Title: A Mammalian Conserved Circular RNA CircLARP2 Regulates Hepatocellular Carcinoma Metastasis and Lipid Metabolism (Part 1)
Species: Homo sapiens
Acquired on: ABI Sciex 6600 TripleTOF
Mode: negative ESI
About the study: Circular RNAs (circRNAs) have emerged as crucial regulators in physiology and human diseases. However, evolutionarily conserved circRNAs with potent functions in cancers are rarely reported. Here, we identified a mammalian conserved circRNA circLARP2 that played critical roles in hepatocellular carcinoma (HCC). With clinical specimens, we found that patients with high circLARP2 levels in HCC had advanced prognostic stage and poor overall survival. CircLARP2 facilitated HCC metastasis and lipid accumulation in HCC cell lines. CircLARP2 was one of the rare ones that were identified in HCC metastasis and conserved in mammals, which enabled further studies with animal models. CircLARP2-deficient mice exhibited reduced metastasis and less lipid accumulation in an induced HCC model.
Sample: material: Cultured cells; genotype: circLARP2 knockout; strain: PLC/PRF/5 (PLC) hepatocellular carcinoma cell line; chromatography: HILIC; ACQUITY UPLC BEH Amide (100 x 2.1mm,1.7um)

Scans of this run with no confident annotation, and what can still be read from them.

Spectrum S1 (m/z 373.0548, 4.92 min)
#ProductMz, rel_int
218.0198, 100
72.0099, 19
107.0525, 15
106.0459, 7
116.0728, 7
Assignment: Small ions: 116.0728 C5H10NO2-, 72.0099 C2H2NO2-. Formula candidates: C14H17N2O6S2- (100% of fragment height). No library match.

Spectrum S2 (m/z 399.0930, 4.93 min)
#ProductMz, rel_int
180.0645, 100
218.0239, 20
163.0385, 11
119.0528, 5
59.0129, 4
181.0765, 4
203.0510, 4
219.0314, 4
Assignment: No confident formula. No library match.

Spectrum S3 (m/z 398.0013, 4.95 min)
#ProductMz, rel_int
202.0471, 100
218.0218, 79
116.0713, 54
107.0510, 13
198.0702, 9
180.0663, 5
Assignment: Small ions: 116.0713 C5H10NO2-, 107.0510 C7H7O-. No confident formula. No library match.
